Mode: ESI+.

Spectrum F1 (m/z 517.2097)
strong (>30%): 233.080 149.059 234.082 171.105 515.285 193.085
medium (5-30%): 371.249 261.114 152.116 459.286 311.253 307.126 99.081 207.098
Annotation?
Tentative composition C27H33O10+. A better scan would help confirm this. Much of the strong signal is not assigned to this ion. Retention time: 5.9 min.

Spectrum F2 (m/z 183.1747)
strong (>30%): 95.086 [C7H11+ loss of C5H12O] 109.102 [C8H13+ loss of C4H10O] 183.172
medium (5-30%): 85.101 [C6H13+ loss of C6H10O] 83.089 165.164 [C12H21+ loss of H2O] 110.102 123.114 97.102 [C7H13+ loss of C5H10O] 111.122 153.130 81.070 [C6H9+] 99.112 99.084
Annotation?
Tentatively Dodecanoic acid, CCCCCCCCCCCC(=O)O or a related isomer (C12H24O2, [M+H-H2O]+). Retention time: 6.3 min.
Chance of each structure for C12H24O2 [M+H-H2O]+: Dodecanoic acid, CCCCCCCCCCCC(=O)O (62%); something else (38%)

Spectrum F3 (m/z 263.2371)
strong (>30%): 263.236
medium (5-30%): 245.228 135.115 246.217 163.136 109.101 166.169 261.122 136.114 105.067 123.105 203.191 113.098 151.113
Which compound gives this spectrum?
Tentative composition C18H31O+. Retention time: 6.2 min.

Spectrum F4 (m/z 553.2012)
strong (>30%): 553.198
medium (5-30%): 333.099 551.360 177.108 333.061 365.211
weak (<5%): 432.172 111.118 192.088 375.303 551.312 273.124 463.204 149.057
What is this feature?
Small ions: 111.118 C8H15+. Formula: undetermined. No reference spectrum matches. Retention time: 6.1 min.

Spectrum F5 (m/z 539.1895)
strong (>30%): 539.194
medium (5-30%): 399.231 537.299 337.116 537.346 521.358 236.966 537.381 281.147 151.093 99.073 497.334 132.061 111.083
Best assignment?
Tentative composition C27H32NaO10+. This ion alone may not settle the call. Retention time: 5.9 min.

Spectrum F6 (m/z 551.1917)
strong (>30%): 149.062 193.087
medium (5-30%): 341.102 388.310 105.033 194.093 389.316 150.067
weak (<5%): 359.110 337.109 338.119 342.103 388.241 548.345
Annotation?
Likely formula C30H30O10 ([M+H]+, ion C30H31O10+). Much of the strong signal is not assigned to this ion. Retention time: 6.0 min.

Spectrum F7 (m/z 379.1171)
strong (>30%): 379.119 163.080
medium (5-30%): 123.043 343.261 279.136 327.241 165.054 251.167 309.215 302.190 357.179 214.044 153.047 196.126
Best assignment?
Tentative composition C20H20NaO6+. A better scan would help confirm this. Retention time: 6.0 min.

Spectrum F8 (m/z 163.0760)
strong (>30%): 163.077 [C10H11O2+ precursor] 105.035 [C7H5O+ loss of C3H6O]
weak (<5%): 106.037
What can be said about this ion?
Ion formula C10H11O2+; adduct and structure open. Possibly formed in the source. Retention time: 6.0 min.

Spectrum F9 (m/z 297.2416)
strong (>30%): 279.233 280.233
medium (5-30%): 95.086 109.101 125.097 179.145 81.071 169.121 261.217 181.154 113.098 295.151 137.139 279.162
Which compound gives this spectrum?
Losses from the precursor: H2O to 279.233. Small ions: 113.098 C7H13O+, 81.071 C6H9+. Formula: undetermined. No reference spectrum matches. Retention time: 6.3 min.

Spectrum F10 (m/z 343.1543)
strong (>30%): 163.075 [C10H11O2+]
medium (5-30%): 105.034 [C7H5O+] 164.079
What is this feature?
Tentatively Di(propylene glycol) dibenzoate, CC(COCC(C)OC(=O)c1ccccc1)OC(=O)c1ccccc1 (C20H22O5, [M+H]+). Likely class: Benzene and substituted derivatives. Retention time: 5.9 min.
Chance of each structure for C20H22O5 [M+H]+: Di(propylene glycol) dibenzoate, CC(COCC(C)OC(=O)c1ccccc1)OC(=O)c1ccccc1 (61%); 2-(2-benzoyloxypropoxy)propyl benzoate, CC(COC(=O)c1ccccc1)OCC(C)OC(=O)c1ccccc1 (11%); 3-(3-benzoyloxypropoxy)propyl benzoate, O=C(OCCCOCCCOC(=O)c1ccccc1)c1ccccc1 (10%); 2-(1-benzoyloxypropan-2-yloxy)propyl benzoate, CC(COC(=O)c1ccccc1)OC(C)COC(=O)c1ccccc1 (9%); something else (9%)

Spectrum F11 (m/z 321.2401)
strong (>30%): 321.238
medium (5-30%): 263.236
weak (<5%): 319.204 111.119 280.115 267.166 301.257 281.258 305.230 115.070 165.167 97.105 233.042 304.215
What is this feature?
Losses from the precursor: NH3 to 304.215. Small ions: 111.119 C8H15+. Formula: undetermined. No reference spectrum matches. Retention time: 6.2 min.

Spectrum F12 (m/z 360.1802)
strong (>30%): 163.076 [C10H11O2+]
medium (5-30%): 105.034 [C7H5O+] 164.079
weak (<5%): 343.153
What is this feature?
Tentatively Di(propylene glycol) dibenzoate, CC(COCC(C)OC(=O)c1ccccc1)OC(=O)c1ccccc1 (C20H22O5, [M+NH4]+). Likely class: Benzene and substituted derivatives. Retention time: 6.2 min.
Chance of each structure for C20H22O5 [M+NH4]+: Di(propylene glycol) dibenzoate, CC(COCC(C)OC(=O)c1ccccc1)OC(=O)c1ccccc1 (63%); 2-(2-benzoyloxypropoxy)propyl benzoate, CC(COC(=O)c1ccccc1)OCC(C)OC(=O)c1ccccc1 (14%); 2-(1-benzoyloxypropan-2-yloxy)propyl benzoate, CC(COC(=O)c1ccccc1)OC(C)COC(=O)c1ccccc1 (6%); 3-(3-benzoyloxypropoxy)propyl benzoate, O=C(OCCCOCCCOC(=O)c1ccccc1)c1ccccc1 (4%); something else (13%)

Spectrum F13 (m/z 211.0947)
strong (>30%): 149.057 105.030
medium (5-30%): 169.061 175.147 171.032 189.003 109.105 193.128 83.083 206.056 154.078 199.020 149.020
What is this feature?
Ion formula C11H15O4+; adduct and structure open. A better scan would help confirm this. Much of the strong signal is not assigned to this ion. Retention time: 6.2 min.

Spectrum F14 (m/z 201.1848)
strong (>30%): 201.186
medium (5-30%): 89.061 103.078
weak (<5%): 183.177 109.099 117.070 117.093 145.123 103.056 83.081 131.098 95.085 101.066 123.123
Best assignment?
Likely formula C12H24O2 ([M+H]+, ion C12H25O2+). Retention time: 6.3 min.

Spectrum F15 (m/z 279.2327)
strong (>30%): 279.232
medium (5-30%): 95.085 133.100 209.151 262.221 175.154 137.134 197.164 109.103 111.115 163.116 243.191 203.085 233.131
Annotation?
Tentative composition C18H31O2+. Retention time: 5.9 min.

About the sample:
Organism or sample type: Homo sapiens
Mass spectrometer: maXis
Preparation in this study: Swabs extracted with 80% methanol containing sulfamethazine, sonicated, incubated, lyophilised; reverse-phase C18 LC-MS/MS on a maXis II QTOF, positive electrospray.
Material: skin swab
Extract: 80% methanol
Treatment: decomposition of donor body outdoors
Method: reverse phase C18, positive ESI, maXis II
Clinical group: deceased
Project: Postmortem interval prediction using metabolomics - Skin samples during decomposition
